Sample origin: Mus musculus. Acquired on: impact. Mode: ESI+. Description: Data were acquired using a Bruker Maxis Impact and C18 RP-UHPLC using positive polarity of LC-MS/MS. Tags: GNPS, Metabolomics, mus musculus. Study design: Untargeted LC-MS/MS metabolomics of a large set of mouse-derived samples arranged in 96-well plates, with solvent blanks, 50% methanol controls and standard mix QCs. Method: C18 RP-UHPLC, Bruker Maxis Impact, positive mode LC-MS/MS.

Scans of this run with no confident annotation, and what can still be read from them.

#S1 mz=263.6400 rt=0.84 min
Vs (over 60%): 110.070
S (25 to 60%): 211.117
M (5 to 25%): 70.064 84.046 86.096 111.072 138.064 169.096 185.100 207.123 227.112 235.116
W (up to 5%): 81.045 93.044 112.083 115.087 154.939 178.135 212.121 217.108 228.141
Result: Unknown.

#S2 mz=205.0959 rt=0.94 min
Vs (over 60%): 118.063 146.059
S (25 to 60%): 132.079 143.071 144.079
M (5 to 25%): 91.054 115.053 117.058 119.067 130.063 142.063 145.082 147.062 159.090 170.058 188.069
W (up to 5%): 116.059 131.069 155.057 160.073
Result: Mass differences fit NH3 to 188.069, H2O + NH3 to 170.058, CH2O2 to 159.090, C2H5NO2 to 130.063. Small ions: 91.054 C7H7+.

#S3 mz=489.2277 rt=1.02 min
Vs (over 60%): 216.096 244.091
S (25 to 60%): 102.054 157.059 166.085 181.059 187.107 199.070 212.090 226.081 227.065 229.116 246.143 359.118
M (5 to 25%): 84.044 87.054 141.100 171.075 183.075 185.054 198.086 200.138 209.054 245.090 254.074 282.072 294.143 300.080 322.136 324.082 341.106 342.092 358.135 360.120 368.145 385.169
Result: Small ions: 102.054 C4H8NO2+.

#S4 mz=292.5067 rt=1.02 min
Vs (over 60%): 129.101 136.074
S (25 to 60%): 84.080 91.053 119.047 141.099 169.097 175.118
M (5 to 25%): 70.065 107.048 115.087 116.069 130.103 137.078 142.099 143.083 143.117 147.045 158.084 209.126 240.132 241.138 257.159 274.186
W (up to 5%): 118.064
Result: Small ions: 84.080 C5H10N+, 70.065 C4H8N+.

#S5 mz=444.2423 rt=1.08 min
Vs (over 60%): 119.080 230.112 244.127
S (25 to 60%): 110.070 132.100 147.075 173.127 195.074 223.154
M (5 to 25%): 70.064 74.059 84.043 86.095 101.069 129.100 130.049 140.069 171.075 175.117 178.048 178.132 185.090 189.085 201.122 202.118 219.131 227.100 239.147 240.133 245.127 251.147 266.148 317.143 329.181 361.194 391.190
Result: Small ions: 74.059 C3H8NO+, 70.064 C4H8N+.

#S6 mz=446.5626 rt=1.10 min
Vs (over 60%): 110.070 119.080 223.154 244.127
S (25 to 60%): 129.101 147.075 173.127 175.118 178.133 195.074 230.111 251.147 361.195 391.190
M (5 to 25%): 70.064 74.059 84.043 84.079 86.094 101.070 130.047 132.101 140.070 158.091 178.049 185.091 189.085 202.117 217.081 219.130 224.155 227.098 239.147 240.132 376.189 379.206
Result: Small ions: 101.070 C4H9N2O+, 74.059 C3H8NO+.

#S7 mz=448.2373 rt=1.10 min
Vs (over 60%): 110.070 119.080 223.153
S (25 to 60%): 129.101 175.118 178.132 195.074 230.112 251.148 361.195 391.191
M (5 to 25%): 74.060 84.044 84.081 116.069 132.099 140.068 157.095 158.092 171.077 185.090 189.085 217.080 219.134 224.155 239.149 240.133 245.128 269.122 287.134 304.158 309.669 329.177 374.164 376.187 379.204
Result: Small ions: 84.081 C5H10N+, 74.060 C3H8NO+.

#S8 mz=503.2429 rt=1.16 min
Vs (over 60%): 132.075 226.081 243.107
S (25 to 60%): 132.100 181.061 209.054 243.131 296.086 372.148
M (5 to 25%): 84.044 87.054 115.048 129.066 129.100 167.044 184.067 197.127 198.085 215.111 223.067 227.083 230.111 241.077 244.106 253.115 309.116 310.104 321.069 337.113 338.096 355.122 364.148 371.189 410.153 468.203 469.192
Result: Mass differences fit H2O + NH3 to 468.203. Small ions: 84.044 C4H6NO+.

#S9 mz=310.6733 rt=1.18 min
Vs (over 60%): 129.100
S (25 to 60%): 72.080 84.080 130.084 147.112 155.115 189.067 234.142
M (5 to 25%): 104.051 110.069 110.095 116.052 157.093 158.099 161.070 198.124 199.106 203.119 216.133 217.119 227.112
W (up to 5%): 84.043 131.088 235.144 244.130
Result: Small ions: 84.080 C5H10N+, 72.080 C4H10N+.

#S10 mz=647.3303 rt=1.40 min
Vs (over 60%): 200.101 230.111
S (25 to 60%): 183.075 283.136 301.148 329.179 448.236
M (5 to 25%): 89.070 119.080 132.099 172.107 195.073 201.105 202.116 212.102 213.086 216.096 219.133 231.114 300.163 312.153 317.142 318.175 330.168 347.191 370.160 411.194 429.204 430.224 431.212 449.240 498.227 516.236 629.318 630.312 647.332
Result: Mass differences fit H2O to 629.318. Small ions: 89.070 C3H9N2O+.

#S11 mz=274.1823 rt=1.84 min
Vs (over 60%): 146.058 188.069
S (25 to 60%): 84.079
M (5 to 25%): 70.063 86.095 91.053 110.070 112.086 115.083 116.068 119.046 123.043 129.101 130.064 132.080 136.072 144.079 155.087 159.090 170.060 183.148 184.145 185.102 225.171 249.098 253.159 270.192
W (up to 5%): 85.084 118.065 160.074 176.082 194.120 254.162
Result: Best ion formula, uncertain: C17H24NO2+. Some main peaks are unassigned, so the spectrum may be mixed.

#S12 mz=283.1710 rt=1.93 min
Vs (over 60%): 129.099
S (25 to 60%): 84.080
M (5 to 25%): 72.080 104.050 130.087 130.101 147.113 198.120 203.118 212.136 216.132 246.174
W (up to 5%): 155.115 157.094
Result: Small ions: 104.050 C7H6N+, 72.080 C4H10N+.

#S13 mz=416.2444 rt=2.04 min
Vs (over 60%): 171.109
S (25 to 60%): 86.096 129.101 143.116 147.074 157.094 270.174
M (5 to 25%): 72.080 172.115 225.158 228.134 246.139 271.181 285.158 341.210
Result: Mass differences fit C2H5NO2 to 341.210. Small ions: 86.096 C5H12N+, 72.080 C4H10N+.

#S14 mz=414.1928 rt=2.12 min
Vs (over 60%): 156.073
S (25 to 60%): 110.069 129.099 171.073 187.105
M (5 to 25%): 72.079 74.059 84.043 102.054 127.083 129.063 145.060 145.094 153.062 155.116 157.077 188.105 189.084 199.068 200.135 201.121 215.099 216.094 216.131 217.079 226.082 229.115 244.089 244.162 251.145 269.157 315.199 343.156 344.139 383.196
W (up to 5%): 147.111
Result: Small ions: 145.060 C5H9N2O3+, 74.059 C3H8NO+.

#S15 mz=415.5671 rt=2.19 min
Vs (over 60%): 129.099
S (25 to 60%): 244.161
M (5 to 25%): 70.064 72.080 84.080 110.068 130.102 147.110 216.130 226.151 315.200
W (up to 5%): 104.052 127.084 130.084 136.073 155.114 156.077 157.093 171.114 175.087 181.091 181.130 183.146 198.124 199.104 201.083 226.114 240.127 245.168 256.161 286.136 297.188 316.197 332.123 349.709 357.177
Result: Small ions: 84.080 C5H10N+, 72.080 C4H10N+.

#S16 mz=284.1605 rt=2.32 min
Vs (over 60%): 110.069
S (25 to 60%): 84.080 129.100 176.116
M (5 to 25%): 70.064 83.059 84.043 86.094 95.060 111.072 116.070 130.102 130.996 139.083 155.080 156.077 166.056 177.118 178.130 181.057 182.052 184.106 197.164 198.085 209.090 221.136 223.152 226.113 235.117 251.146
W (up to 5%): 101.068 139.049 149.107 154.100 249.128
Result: Best ion formula, uncertain: C13H22N3O4+. The call may need more than this one scan.
